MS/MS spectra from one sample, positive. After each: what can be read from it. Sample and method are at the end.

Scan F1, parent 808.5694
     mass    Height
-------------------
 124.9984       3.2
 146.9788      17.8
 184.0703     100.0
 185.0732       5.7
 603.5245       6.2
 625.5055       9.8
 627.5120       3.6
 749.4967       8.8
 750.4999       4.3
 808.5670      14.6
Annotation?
Ion formula probably C42H83NO11P+. A better scan would help confirm this. Eluted at 8.3 min.

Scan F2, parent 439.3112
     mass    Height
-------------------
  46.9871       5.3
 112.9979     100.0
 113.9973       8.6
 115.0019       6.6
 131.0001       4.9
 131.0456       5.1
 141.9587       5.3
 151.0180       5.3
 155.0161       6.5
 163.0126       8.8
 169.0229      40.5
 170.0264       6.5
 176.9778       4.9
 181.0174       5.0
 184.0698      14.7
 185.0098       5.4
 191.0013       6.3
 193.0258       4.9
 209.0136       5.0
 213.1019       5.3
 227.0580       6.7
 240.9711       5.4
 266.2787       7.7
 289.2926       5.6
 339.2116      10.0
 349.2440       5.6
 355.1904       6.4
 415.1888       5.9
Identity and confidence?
Fragments with one fitting formula: 169.0229 C6H5N2O4+, 115.0019 C4H3O4+. Eluted at 8.3 min.

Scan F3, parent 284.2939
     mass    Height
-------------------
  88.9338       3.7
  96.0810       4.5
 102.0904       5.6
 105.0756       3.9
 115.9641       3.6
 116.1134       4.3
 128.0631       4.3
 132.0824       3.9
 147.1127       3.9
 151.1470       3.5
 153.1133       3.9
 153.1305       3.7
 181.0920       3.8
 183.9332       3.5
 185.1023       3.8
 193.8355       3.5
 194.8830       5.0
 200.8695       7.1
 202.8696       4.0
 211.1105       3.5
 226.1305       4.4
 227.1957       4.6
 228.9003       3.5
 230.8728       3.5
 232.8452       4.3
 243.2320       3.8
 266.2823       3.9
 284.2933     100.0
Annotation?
Ion formula probably C18H38NO+. Eluted at 9.2 min.

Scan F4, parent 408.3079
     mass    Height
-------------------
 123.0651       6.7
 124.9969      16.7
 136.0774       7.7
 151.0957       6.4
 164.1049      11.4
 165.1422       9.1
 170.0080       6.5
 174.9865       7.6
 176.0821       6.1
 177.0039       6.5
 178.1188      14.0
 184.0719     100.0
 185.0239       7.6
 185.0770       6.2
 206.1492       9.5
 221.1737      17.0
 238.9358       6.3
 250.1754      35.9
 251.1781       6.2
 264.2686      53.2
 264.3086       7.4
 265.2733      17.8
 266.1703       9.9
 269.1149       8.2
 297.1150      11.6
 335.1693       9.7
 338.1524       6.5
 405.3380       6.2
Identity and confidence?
Fragments with one fitting formula: 170.0080 C6H4NO5+. Eluted at 9.2 min.

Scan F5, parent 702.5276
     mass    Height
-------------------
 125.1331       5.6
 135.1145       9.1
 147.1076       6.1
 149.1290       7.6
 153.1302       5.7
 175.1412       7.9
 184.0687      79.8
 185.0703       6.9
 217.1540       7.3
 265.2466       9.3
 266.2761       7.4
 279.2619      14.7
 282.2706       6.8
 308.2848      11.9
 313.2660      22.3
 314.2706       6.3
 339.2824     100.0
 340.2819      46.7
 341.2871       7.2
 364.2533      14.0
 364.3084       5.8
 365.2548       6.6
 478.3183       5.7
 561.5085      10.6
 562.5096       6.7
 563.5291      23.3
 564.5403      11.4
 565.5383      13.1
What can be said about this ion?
Precursor loses C2H8NO4P to 561.5085. Eluted at 9.3 min.

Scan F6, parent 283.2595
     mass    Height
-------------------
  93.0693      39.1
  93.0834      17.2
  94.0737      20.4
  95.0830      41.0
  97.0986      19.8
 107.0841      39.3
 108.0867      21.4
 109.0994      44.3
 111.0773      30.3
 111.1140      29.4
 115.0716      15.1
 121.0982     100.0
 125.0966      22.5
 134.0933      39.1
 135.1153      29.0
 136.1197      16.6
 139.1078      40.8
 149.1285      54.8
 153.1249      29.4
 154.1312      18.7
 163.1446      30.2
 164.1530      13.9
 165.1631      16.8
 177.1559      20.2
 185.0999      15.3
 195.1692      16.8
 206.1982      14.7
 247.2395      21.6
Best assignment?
Not annotated. Eluted at 9.4 min.

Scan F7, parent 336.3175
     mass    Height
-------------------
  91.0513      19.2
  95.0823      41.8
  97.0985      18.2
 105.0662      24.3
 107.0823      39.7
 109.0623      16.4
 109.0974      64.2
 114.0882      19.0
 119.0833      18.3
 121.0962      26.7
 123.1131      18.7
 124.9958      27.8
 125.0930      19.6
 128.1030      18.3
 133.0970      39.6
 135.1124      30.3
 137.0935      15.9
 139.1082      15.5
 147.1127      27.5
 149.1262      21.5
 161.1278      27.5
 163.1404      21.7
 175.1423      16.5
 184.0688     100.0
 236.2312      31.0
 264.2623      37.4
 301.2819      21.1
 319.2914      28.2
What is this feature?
Precursor loses NH3 to 319.2914. Fragments with one fitting formula: 121.0962 C4H13N2O2+. Eluted at 9.8 min.

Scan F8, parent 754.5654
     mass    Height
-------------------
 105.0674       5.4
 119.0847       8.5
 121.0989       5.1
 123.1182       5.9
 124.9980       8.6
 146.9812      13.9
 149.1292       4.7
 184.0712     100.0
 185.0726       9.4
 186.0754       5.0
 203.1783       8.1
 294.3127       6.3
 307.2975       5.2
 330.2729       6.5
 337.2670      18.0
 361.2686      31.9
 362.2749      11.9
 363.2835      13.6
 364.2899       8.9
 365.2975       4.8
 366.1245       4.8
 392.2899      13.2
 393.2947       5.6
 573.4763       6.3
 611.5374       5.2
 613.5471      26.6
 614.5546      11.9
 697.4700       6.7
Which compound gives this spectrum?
Precursor loses C2H8NO4P to 613.5471. Fragments with one fitting formula: 119.0847 C9H11+. Eluted at 10.4 min.

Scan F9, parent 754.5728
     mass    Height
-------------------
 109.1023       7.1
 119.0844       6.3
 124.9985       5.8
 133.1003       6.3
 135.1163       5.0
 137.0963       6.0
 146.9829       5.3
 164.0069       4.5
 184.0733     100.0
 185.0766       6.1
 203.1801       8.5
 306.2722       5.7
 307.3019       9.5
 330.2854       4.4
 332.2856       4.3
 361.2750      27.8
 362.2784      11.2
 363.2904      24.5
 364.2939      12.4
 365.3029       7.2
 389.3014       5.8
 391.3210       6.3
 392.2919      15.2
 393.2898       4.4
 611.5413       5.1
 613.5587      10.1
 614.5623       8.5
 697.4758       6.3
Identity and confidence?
Ion formula probably C43H81NO7P+. Class: Glycerophospholipids. Estimated probability 0.72. Eluted at 10.7 min.
Assigned peaks: 614.5623 C37H77NO3P+; 389.3014 C25H41O3+; 365.3029 C23H41O3+; 364.2939 C19H43NO3P+; 361.2750 C26H35N+•; 146.9829 C4H4O4P+; 137.0963 C9H13O+; 135.1163 C10H15+; 133.1003 C10H13+; 124.9985 C2H6O4P+; 119.0844 C9H11+

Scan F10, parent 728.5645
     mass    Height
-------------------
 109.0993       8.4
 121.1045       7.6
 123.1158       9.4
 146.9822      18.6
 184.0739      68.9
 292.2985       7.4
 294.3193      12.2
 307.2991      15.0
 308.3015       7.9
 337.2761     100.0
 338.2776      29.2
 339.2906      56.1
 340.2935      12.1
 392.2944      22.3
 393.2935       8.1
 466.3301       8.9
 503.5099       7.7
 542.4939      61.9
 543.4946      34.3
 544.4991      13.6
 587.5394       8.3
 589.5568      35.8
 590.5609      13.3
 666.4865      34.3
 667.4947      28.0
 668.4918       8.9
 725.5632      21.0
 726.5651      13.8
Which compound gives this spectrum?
Fragments with one fitting formula: 123.1158 C9H15+. Eluted at 10.9 min.

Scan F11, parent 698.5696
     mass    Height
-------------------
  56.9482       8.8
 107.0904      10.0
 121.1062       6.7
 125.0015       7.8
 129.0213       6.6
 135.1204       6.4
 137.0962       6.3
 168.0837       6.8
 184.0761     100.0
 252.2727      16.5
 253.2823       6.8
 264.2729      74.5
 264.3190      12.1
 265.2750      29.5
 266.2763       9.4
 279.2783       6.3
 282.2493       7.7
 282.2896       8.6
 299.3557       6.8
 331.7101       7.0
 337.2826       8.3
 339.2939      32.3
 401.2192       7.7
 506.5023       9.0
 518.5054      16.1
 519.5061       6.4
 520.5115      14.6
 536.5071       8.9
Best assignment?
Precursor loses C6H12O6 to 518.5054. Fragments with one fitting formula: 137.0962 C9H13O+. Eluted at 11.1 min.

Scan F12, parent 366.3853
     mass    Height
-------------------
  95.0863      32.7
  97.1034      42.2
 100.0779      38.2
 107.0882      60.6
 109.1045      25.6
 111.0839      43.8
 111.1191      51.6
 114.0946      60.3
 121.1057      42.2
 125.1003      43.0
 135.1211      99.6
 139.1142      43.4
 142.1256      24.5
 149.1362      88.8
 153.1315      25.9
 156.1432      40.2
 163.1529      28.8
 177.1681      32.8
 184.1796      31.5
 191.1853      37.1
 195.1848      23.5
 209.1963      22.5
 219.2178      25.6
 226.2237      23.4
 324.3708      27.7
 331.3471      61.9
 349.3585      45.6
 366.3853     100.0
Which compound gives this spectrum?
Precursor loses NH3 to 349.3585, H2O + NH3 to 331.3471. Eluted at 11.6 min.

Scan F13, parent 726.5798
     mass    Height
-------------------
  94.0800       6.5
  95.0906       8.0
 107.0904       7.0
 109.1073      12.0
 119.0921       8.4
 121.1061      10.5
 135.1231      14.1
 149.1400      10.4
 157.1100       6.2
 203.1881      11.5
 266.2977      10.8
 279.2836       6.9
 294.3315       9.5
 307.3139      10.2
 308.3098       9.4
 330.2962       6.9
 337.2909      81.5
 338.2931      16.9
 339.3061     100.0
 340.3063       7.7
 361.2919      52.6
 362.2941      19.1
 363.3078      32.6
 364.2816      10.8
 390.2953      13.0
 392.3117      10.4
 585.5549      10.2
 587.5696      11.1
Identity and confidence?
Ion formula probably C42H81NO6P+. This ion alone may not settle the call. Eluted at 12.6 min.

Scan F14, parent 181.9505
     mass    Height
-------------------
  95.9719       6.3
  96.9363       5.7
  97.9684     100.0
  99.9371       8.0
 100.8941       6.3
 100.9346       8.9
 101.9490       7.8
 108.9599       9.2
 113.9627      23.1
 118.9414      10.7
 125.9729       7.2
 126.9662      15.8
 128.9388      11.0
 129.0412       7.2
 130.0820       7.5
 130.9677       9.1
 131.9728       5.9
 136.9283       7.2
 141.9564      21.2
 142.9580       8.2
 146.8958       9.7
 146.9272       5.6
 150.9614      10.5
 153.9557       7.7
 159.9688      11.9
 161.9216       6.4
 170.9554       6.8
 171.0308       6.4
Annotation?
Likely inorganic or metal-containing ion. Estimated probability 0.80. Eluted at 16.8 min.

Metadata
Species: Homo sapiens
MS platform: maXis
Preparation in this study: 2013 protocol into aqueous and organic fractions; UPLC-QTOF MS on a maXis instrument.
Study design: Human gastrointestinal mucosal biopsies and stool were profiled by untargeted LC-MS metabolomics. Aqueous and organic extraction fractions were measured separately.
Run details: method: organic extract, maXis; material: gastrointestinal mucosal biopsy or stool
Study: Human dataset
